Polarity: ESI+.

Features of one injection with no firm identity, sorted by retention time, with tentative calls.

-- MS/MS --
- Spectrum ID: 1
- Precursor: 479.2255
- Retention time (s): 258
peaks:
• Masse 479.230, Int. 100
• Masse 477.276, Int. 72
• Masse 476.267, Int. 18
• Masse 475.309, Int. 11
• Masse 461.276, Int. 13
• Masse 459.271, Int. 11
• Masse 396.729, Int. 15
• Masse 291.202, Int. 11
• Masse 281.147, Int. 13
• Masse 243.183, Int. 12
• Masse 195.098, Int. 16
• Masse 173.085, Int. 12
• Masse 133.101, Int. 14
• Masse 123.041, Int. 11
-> By mass alone: 133.101 C10H13+.

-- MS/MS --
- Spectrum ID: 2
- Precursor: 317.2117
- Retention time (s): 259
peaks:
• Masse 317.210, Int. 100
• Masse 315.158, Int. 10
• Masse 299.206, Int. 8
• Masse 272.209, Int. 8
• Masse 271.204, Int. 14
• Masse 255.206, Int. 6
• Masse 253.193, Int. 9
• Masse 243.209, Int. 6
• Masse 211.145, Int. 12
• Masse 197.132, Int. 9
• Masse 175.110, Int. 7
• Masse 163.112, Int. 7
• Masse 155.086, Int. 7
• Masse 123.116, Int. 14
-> Ion C20H29O3+, likely [M+H]+ of C20H28O3; structure open.

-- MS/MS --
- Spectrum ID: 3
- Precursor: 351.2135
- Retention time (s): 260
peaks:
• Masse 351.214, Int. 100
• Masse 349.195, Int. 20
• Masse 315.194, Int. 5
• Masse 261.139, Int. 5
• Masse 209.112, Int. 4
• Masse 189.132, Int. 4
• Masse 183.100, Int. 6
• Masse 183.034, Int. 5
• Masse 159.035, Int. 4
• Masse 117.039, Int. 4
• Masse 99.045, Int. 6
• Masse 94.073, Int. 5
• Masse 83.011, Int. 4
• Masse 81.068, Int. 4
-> Ion formula probably C18H32NaO5+. This scan alone may not settle the call.

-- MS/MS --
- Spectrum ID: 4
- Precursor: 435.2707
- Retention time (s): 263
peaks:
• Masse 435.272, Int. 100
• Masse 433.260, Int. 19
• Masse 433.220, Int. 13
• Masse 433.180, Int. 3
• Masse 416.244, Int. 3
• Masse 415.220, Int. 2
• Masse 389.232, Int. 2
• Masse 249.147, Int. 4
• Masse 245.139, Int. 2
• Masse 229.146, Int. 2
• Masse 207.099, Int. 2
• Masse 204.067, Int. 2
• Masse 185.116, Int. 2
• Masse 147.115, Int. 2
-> Ion formula probably C23H40NaO6+. This scan alone may not settle the call.

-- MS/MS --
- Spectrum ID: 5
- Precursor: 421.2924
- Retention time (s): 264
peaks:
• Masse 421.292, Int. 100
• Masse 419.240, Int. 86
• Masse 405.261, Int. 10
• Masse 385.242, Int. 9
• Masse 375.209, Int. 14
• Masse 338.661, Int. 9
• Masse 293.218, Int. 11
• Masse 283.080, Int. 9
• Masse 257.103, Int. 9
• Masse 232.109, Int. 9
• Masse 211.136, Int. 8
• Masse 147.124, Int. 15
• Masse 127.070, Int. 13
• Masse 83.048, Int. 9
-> Ion formula probably C25H41O5+. This scan alone may not settle the call.

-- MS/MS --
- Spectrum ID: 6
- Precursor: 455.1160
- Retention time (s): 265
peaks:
• Masse 455.113, Int. 36 precursor
• Masse 453.245, Int. 46
• Masse 452.309, Int. 17
• Masse 439.233, Int. 11
• Masse 326.107, Int. 12 C15H21ClN3OS+
• Masse 287.014, Int. 16 C12H12ClO4S+
• Masse 285.022, Int. 100
• Masse 284.099, Int. 15 C9H19ClN3O5+
• Masse 282.101, Int. 22 C15H19ClO3+•
• Masse 167.106, Int. 11
• Masse 156.013, Int. 29
• Masse 133.090, Int. 12
• Masse 132.021, Int. 9 C5H7ClNO+
• Masse 130.013, Int. 12 C4H4NO4+
-> Ion C19H24ClN4O5S+, likely [M+H]+ of C19H23ClN4O5S; structure open. This scan alone may not settle the call.
Structure candidates for C19H23ClN4O5S [M+H]+, most likely first: O=C(O)CCCCCCCC(=O)Nc1ccc(S(=O)(=O)Nc2ccc(Cl)nn2)cc1 (in silico), p=0.13; not listed, p=0.87

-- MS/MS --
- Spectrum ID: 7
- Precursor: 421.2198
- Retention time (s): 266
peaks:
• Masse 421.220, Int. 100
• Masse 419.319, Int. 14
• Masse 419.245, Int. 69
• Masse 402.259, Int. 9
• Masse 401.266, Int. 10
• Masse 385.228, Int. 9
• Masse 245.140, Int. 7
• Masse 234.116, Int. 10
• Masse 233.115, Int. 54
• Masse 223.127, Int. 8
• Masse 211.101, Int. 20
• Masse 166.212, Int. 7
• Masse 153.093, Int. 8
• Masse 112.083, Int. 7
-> Ion formula probably C21H34NaO7+. This scan alone may not settle the call.

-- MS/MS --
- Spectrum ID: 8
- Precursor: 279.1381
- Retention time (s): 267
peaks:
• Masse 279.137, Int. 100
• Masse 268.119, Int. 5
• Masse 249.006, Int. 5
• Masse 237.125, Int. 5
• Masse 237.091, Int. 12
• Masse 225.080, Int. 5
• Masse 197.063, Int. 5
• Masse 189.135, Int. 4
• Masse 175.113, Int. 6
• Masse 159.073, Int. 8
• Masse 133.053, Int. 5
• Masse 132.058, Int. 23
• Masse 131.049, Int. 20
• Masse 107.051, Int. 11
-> Ion formula probably C19H19O2+. This scan alone may not settle the call.

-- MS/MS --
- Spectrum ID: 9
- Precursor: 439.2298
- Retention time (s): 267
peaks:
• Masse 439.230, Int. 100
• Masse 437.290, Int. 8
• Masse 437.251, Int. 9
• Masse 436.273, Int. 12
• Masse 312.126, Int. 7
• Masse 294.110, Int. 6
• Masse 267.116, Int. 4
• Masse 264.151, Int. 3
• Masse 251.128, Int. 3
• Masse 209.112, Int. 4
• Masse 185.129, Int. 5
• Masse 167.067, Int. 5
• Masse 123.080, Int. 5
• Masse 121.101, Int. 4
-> By mass alone: 121.101 C9H13+.

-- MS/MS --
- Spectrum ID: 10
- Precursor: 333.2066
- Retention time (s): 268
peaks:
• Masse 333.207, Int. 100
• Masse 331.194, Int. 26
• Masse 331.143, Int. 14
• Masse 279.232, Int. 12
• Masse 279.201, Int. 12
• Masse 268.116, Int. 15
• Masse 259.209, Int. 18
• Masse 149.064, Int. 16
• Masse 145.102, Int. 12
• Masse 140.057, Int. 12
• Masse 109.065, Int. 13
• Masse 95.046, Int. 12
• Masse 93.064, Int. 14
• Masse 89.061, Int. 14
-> Ion formula probably C20H29O4+. This scan alone may not settle the call.

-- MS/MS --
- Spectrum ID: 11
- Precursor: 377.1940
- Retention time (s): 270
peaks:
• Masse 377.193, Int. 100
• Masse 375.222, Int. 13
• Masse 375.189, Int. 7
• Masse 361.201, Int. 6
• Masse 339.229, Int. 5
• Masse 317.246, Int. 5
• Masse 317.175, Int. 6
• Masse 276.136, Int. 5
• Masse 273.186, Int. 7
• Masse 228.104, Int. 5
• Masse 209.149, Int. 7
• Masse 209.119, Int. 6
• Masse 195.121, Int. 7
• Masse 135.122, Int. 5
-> Ion formula probably C19H30NaO6+. Another ion of the same compound would help confirm this.

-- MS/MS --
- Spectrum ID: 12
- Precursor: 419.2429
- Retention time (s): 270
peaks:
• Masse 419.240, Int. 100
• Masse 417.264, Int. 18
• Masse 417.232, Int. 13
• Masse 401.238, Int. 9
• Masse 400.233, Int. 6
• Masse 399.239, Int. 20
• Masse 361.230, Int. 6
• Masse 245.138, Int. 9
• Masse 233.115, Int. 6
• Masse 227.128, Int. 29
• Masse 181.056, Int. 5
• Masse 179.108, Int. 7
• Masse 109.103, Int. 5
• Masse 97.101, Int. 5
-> Ion formula probably C24H35O6+.

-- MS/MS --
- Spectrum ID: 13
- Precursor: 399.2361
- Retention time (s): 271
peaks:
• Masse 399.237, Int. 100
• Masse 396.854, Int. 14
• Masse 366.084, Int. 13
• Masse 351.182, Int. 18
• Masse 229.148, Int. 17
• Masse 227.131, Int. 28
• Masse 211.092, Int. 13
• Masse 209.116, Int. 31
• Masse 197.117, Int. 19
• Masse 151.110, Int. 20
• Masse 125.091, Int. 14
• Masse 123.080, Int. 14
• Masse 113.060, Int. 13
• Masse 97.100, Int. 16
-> Ion formula probably C21H35O7+. This scan alone may not settle the call.

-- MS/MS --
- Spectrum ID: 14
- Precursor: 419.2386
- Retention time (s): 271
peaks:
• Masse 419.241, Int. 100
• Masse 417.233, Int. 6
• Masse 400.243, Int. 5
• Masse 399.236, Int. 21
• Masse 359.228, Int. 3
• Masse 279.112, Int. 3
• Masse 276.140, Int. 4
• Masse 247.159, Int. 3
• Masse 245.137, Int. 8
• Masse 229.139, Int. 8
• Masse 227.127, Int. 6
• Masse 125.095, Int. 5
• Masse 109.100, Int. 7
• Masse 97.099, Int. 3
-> Not annotated.

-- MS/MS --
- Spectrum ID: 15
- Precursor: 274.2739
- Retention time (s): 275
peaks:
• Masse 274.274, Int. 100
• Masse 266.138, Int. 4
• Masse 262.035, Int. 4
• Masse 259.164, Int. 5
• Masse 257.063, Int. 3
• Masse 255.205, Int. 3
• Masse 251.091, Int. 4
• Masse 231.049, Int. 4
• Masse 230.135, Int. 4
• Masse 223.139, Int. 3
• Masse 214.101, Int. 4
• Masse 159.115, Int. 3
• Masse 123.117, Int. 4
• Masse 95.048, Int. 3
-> Ion formula probably C16H36NO2+.

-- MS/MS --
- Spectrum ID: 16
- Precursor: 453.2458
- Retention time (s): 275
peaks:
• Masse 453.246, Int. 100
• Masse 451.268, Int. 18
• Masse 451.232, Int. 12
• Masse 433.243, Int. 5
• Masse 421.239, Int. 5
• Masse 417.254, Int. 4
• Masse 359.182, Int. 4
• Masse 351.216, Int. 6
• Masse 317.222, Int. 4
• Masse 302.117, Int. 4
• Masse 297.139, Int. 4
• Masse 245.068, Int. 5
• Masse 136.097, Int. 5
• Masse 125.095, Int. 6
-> By mass alone: 136.097 C5H14NO3+.

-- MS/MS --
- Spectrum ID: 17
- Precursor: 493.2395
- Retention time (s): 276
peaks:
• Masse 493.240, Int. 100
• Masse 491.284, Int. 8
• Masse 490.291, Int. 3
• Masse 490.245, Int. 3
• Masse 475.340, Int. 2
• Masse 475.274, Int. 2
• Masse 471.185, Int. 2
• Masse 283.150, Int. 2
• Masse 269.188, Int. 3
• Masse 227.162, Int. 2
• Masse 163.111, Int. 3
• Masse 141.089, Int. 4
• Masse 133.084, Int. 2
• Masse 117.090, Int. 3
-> Ion formula probably C24H38NaO9+. Another ion of the same compound would help confirm this.

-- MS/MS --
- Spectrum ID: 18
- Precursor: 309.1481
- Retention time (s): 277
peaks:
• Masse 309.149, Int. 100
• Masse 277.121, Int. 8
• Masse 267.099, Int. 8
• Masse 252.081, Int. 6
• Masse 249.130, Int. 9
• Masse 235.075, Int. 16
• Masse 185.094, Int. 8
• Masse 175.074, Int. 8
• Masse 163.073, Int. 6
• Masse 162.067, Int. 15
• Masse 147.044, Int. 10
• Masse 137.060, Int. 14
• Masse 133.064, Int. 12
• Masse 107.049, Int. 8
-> Composition C20H21O3+; not identified further. This scan alone may not settle the call.

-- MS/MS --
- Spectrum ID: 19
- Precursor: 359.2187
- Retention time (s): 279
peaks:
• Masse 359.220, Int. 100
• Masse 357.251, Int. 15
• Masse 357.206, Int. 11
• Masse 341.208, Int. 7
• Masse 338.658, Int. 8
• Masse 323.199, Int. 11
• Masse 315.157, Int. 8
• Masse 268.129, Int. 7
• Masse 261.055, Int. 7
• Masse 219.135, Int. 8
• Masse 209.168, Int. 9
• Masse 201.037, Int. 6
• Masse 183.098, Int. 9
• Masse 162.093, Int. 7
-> Ion C20H32NaO4+, likely [M+Na]+ of C20H32O4; structure open.

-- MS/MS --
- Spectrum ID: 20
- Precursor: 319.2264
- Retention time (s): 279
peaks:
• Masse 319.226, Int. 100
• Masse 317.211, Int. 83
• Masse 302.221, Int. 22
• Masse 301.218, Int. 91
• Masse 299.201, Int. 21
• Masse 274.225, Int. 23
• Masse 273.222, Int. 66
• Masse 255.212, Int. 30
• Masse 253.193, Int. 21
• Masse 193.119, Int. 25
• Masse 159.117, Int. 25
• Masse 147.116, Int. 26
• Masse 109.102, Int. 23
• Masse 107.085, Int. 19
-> Composition C20H31O3+; not identified further. This scan alone may not settle the call.

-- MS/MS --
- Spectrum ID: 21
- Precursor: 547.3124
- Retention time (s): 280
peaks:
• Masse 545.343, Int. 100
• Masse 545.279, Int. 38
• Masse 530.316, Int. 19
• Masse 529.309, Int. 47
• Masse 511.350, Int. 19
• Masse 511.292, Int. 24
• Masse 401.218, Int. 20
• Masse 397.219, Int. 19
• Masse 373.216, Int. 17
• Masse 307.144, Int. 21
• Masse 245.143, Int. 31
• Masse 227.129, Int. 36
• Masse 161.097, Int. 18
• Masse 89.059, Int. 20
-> By mass alone: 89.059 C4H9O2+.

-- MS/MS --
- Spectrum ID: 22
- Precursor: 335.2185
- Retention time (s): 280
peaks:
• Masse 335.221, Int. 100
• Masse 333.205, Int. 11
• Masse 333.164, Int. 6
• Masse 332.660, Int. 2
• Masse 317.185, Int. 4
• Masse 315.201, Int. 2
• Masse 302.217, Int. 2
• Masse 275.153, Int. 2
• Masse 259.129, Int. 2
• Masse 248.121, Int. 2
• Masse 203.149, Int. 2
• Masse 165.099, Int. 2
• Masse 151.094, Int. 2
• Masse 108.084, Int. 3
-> Ion formula probably C18H32NaO4+. This scan alone may not settle the call.

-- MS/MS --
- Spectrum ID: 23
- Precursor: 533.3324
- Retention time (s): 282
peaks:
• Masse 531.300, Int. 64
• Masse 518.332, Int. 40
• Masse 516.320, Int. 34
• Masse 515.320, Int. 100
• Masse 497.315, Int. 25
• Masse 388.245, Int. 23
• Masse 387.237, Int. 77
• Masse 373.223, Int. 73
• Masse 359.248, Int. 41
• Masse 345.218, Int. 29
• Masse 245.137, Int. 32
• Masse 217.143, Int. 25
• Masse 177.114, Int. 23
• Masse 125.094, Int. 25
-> Ion formula probably C27H49O10+. The call may need more than this one scan.

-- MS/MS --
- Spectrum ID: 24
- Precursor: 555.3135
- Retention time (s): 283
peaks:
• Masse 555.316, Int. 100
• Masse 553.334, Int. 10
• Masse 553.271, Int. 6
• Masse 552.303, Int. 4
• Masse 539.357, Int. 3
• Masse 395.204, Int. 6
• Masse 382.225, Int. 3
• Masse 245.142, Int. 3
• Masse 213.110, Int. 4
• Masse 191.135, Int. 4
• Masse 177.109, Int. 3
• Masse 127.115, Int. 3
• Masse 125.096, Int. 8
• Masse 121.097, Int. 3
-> Ion formula probably C27H48NaO10+. Another ion of the same compound would help confirm this.

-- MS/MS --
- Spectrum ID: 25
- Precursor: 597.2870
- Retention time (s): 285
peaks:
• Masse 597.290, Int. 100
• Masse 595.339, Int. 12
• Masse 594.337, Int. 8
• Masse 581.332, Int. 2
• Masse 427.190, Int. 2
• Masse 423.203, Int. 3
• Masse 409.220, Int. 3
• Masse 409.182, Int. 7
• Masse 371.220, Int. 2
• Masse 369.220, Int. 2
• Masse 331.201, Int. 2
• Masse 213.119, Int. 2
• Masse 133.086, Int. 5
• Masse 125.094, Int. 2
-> Ion formula probably C28H46NaO12+. This scan alone may not settle the call.

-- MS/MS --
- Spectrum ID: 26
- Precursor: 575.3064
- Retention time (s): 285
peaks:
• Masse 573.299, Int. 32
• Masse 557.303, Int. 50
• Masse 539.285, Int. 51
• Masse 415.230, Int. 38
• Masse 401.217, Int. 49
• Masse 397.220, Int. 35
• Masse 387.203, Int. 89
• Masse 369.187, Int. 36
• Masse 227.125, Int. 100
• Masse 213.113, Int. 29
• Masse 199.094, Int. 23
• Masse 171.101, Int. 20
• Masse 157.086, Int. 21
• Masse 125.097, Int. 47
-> Ion formula probably C28H47O12+. This scan alone may not settle the call.

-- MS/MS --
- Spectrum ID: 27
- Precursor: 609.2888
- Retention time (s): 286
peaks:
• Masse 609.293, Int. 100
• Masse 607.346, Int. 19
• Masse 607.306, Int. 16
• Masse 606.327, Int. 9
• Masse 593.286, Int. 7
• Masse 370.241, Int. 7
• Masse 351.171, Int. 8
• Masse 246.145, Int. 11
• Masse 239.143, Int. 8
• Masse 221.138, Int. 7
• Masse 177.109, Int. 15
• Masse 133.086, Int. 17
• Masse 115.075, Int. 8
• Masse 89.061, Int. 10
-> By mass alone: 133.086 C6H13O3+, 115.075 C6H11O2+.

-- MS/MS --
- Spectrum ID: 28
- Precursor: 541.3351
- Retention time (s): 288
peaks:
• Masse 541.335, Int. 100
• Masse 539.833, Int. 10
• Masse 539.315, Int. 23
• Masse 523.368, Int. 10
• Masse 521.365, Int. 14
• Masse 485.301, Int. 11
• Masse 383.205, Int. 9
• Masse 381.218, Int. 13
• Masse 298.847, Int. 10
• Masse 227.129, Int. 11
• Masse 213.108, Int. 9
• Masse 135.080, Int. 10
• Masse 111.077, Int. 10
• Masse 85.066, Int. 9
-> Ion formula probably C27H50NaO9+. Another ion of the same compound would help confirm this.

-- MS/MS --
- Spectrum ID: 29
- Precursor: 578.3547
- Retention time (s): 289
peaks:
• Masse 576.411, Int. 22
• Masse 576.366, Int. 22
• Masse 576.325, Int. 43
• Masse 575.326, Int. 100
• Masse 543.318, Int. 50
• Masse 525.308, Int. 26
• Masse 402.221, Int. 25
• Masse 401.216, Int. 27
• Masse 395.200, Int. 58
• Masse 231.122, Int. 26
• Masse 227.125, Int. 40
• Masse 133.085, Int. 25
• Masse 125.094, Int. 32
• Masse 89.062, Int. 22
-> Ion formula probably C28H52NO11+. This scan alone may not settle the call.
